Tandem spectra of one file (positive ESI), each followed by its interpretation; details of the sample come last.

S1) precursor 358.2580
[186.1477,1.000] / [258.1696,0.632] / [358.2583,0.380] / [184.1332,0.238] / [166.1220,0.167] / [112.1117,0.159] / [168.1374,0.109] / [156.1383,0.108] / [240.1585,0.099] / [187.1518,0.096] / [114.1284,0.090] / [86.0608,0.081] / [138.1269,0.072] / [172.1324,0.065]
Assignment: Formula candidates: C19H36NO5+ (83% of fragment height). Top candidate: [M+H]+ of C19H35NO5. Under C19H36NO5+: main product ions: 258.1696 C13H24NO4+, 240.1585 C13H22NO3+, 186.1477 C10H20NO2+, 184.1332 C10H18NO2+, 172.1324 C9H18NO2+, 168.1374 C10H18NO+, 166.1220 C10H16NO+, 156.1383 C9H18NO+, 138.1269 C9H16N+, 114.1284 C7H16N+, 112.1117 C7H14N+, 86.0608 C4H8NO+. Retention 5.5 min.

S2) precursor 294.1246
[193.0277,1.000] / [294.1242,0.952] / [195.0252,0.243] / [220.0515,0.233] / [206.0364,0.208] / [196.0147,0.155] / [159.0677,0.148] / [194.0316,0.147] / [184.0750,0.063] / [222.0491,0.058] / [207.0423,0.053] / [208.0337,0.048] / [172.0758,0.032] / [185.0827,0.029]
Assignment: Probably not a sample metabolite as such: calcium adduct ion, CaC12H27O3Cl+. Retention 5.9 min.

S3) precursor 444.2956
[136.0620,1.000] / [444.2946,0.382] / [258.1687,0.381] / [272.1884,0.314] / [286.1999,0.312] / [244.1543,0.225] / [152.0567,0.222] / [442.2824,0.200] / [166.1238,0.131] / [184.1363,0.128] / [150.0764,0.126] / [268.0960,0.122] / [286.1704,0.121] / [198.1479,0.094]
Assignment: No annotation. Retention 5.2 min.

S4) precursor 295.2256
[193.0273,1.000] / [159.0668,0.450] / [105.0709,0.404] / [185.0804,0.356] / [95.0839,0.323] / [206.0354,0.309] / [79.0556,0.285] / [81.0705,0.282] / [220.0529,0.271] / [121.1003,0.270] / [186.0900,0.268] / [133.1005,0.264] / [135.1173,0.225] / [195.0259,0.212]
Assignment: Ion formula probably C18H31O3+. Some main peaks are unassigned, so the spectrum may be mixed. Retention 5.9 min.

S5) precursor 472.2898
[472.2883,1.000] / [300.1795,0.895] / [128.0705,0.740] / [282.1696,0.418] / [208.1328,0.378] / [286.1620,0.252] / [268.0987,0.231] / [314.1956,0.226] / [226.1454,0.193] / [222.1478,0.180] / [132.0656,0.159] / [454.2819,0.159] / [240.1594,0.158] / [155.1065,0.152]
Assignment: Precursor loses H2O to 454.2819. Fragments with one fitting formula: 155.1065 C9H15O2+, 132.0656 C5H10NO3+, 128.0705 C6H10NO2+. Retention 5.0 min.

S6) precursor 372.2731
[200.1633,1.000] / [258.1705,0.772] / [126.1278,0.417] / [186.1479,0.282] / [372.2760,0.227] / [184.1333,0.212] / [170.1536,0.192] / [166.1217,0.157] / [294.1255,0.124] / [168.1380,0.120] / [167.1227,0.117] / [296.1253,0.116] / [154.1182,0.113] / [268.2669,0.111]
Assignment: Ion formula probably C20H38NO5+. Retention 5.9 min.
Peak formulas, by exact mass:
m/z 372.2760 C20H38NO5+ precursor
m/z 258.1705 C13H24NO4+
m/z 200.1633 C11H22NO2+
m/z 186.1479 C10H20NO2+
m/z 184.1333 C10H18NO2+
m/z 170.1536 C10H20NO+
m/z 168.1380 C10H18NO+
m/z 166.1217 C10H16NO+
m/z 126.1278 C8H16N+

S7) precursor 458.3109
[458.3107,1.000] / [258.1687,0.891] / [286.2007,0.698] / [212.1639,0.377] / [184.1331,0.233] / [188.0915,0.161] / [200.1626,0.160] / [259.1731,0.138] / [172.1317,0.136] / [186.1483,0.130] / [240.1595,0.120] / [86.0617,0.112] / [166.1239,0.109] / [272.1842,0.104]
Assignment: Formula candidates: C24H44NO7+ (67% of fragment height). Retention 5.9 min.

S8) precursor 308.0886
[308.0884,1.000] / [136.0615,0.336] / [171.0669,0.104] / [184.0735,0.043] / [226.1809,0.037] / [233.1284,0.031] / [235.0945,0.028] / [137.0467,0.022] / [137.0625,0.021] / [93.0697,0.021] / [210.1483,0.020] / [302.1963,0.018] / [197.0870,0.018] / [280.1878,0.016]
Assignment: Ion formula probably C16H15NNaO4+. A better scan would help confirm this. Retention 5.0 min.

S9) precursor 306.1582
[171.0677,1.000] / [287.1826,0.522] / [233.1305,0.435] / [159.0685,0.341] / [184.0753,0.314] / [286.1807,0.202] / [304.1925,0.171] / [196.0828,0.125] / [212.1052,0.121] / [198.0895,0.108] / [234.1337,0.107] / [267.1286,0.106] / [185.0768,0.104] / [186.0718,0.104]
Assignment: Not annotated. Retention 5.2 min.

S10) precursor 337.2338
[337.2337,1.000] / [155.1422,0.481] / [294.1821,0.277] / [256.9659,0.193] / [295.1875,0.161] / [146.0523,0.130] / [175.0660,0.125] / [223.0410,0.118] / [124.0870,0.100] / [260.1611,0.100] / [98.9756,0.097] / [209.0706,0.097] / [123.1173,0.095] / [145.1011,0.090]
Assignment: Precursor loses C3H6 to 295.1875. Fragments with one fitting formula: 123.1173 C9H15+. Retention 6.2 min.

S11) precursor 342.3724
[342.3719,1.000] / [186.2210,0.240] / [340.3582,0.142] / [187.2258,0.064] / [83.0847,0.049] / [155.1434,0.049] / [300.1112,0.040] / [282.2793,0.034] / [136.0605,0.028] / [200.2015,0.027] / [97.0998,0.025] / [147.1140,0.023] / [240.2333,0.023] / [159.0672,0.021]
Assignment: Ion formula probably C22H48NO+. A better scan would help confirm this. Retention 5.9 min.
Peak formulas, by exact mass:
m/z 342.3719 C22H48NO+ precursor
m/z 200.2015 C12H26NO+
m/z 186.2210 C12H28N+
m/z 155.1434 C10H19O+
m/z 83.0847 C6H11+

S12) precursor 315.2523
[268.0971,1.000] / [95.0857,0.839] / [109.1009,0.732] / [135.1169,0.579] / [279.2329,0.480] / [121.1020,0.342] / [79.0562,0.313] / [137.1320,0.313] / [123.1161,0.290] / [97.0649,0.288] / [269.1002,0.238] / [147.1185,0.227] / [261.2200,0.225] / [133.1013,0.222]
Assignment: Ion C18H35O4+, likely [M+H]+ of C18H34O4; structure open. Retention 6.2 min.
Peak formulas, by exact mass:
m/z 279.2329 C18H31O2+
m/z 261.2200 C18H29O+
m/z 137.1320 C10H17+
m/z 135.1169 C10H15+
m/z 133.1013 C10H13+
m/z 123.1161 C9H15+
m/z 121.1020 C9H13+
m/z 109.1009 C8H13+
m/z 97.0649 C6H9O+
m/z 95.0857 C7H11+

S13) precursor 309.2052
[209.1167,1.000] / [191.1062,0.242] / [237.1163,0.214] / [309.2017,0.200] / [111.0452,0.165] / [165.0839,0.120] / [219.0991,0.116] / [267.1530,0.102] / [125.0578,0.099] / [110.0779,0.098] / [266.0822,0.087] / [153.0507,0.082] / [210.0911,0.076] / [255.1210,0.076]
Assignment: Ion formula probably C18H29O4+. Retention 5.4 min.
Peak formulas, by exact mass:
m/z 209.1167 C12H17O3+
m/z 191.1062 C12H15O2+

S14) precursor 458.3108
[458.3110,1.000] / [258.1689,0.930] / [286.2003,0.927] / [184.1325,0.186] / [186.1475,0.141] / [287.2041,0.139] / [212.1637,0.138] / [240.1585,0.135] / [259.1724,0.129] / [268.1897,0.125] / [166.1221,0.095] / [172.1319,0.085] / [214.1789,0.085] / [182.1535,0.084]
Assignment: Formula candidates: C24H44NO7+ (82% of fragment height). Retention 5.4 min.

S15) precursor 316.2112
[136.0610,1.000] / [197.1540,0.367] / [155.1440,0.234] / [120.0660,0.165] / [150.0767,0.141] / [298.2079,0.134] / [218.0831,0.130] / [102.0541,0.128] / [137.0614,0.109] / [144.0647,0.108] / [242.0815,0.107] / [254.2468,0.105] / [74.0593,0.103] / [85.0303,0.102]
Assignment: Ion C16H30NO5+, likely [M+H]+ of C16H29NO5; structure open. Retention 5.2 min.
Peak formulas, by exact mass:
m/z 197.1540 C12H21O2+
m/z 150.0767 C5H12NO4+
m/z 144.0647 C6H10NO3+
m/z 136.0610 C4H10NO4+
m/z 120.0660 C4H10NO3+
m/z 102.0541 C4H8NO2+
m/z 74.0593 C3H8NO+

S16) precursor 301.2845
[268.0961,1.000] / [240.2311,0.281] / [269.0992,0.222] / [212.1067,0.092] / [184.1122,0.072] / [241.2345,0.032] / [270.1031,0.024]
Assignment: Ion formula probably C17H37N2O2+. Some main peaks are unassigned, so the spectrum may be mixed. Retention 5.1 min.

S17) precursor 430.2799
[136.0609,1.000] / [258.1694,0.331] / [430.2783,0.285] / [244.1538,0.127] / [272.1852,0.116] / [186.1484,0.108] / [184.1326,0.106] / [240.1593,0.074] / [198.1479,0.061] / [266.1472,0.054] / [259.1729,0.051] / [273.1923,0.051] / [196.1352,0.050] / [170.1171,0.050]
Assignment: Ion C23H36N5O3+, likely [M+H]+ of C23H35N5O3; structure open. Retention 5.2 min.
Peak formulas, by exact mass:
m/z 430.2783 C23H36N5O3+ precursor
m/z 273.1923 C12H25N4O3+
m/z 272.1852 C15H22N5+
m/z 240.1593 C13H22NO3+
m/z 198.1479 C11H20NO2+
m/z 186.1484 C10H20NO2+
m/z 184.1326 C10H18NO2+
m/z 170.1171 C9H16NO2+
m/z 136.0609 C5H6N5+

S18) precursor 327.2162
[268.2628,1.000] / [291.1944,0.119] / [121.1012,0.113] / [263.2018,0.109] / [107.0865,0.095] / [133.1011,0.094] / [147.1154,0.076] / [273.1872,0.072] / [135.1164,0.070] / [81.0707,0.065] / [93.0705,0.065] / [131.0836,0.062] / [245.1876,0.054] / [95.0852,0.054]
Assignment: Ion formula C18H31O5+; adduct and structure open. A better scan would help confirm this. Some main peaks are unassigned, so the spectrum may be mixed. Retention 5.4 min.

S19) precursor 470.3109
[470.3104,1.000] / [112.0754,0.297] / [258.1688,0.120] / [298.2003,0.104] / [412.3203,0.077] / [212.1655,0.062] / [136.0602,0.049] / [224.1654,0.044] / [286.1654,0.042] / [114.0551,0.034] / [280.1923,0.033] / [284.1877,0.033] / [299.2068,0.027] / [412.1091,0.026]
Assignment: Fragments with one fitting formula: 114.0551 C5H8NO2+. Retention 5.9 min.

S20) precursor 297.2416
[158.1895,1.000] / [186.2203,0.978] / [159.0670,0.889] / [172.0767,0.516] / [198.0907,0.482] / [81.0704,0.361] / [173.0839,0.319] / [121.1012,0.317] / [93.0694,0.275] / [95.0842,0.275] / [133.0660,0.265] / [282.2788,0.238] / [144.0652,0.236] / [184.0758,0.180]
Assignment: Ion formula probably C18H33O3+. Some main peaks are unassigned, so the spectrum may be mixed. Retention 6.2 min.

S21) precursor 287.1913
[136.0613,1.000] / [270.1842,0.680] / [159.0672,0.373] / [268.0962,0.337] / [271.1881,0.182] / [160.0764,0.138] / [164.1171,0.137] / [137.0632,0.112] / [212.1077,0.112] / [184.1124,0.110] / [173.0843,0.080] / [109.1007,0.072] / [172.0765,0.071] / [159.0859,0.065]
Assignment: No annotation. Retention 5.5 min.

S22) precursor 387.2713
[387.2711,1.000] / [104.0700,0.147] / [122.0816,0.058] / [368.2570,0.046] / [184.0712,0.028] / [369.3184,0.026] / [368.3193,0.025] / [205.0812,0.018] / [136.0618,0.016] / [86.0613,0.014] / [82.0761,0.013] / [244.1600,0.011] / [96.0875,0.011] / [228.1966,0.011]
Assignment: Fragments with one fitting formula: 122.0816 C4H12NO3+, 104.0700 C4H10NO2+. Retention 6.1 min.

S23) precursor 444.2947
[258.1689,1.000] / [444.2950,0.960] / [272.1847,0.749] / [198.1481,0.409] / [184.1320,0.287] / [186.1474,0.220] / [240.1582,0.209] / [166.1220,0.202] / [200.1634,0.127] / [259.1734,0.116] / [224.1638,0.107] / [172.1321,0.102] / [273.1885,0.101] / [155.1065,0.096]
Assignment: Formula candidates: C23H42NO7+ (84% of fragment height). Under C23H42NO7+: main product ions: 272.1847 C14H26NO4+, 258.1689 C13H24NO4+, 240.1582 C13H22NO3+, 224.1638 C13H22NO2+, 200.1634 C11H22NO2+, 198.1481 C11H20NO2+, 184.1320 C10H18NO2+, 172.1321 C9H18NO2+, 166.1220 C10H16NO+, 155.1065 C9H15O2+. Retention 5.5 min.

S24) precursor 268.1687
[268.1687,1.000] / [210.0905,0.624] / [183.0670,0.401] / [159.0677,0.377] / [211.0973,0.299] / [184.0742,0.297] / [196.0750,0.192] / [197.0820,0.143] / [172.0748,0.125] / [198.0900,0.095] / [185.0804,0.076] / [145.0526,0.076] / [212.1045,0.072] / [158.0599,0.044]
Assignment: Formula candidates: C18H22NO+ (54% of fragment height). Top candidate: [M+H]+ of C18H21NO. Under C18H22NO+: main product ions: 210.0905 C14H12NO+, 196.0750 C13H10NO+, 172.0748 C11H10NO+, 158.0599 C10H8NO+. Retention 5.7 min.

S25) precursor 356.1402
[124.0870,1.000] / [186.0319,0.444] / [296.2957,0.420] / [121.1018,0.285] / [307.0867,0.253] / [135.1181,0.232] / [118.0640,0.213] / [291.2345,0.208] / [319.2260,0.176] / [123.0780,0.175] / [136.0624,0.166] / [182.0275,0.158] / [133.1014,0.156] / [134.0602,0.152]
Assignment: Fragments with one fitting formula: 133.1014 C10H13+, 121.1018 C9H13+. Retention 6.0 min.

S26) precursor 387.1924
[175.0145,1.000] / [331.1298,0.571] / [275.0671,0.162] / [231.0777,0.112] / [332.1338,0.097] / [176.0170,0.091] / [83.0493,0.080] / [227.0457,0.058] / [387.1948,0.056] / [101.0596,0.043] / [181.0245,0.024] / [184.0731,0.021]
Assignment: Ion formula probably C19H32O6P+. Retention 5.7 min.
Structure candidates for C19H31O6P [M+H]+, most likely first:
CC(C)(C)c1ccc(OP2(=O)OCC(CO)(CO)CO2)c(C(C)(C)C)c1 (in silico) 0.18
not listed 0.82
Peak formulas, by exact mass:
m/z 387.1948 C19H32O6P+ precursor
m/z 331.1298 C15H24O6P+
m/z 275.0671 C11H16O6P+
m/z 231.0777 C10H16O4P+
m/z 227.0457 C10H12O4P+
m/z 175.0145 C6H8O4P+
m/z 101.0596 C5H9O2+
m/z 83.0493 C5H7O+

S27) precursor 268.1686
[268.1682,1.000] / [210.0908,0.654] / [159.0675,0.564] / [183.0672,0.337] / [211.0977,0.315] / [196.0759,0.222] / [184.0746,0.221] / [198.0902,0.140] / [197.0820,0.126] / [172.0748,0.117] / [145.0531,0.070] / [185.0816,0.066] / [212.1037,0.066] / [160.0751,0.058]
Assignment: Formula candidates: C18H22NO+ (70% of fragment height). Top candidate: [M+H]+ of C18H21NO. Under C18H22NO+: fragment formulas: 210.0908 C14H12NO+, 198.0902 C13H12NO+, 196.0759 C13H10NO+, 184.0746 C12H10NO+, 172.0748 C11H10NO+, 160.0751 C10H10NO+. Retention 6.1 min.

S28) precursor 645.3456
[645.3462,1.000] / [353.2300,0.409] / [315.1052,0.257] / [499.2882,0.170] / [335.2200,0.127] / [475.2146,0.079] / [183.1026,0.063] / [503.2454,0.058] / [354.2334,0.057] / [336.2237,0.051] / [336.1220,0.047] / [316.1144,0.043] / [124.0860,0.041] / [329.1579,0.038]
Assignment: Ion C30H54NaO13+, likely [M+Na]+ of C30H54O13; structure open. Retention 6.1 min.
Structure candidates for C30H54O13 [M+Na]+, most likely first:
CCCCCCCC(CC(=O)O)OC(=O)CC(CCCCC)OC1OC(C)C(O)C(O)C1OC1OC(C)C(O)C(O)C1O 0.39
CCCCCCCC(CC(=O)OC(CCCCC)CC(=O)O)OC1OC(C)C(O)C(O)C1OC1OC(C)C(O)C(O)C1O 0.05
not listed 0.56
Peak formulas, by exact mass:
m/z 645.3462 C30H54NaO13+ precursor
m/z 499.2882 C24H44NaO9+
m/z 316.1144 C14H20O8+•
m/z 315.1052 C12H20NaO8+

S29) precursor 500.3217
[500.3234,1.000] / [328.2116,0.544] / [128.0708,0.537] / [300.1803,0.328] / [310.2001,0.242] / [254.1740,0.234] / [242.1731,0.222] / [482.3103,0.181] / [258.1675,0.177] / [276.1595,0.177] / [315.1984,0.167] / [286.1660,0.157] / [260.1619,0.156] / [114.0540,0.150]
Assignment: Ion formula probably C27H42N5O4+. Retention 6.1 min.
Peak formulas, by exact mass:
m/z 500.3234 C27H42N5O4+ precursor
m/z 482.3103 C27H40N5O3+
m/z 328.2116 C18H26N5O+
m/z 310.2001 C17H28NO4+
m/z 300.1803 C16H22N5O+
m/z 286.1660 C15H20N5O+
m/z 276.1595 C16H22NO3+
m/z 260.1619 C14H20N4O+•
m/z 254.1740 C14H24NO3+
m/z 128.0708 C6H10NO2+
m/z 114.0540 C5H8NO2+

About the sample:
Source: Pseudomonas aeruginosa
MS platform: impact
Sample metadata: setting: static 24-well plate, 37 C; strain: PAO1; time: 72 h; porcine gastric mucin % w/v: 0.5; medium: Soothill artificial sputum medium
Title: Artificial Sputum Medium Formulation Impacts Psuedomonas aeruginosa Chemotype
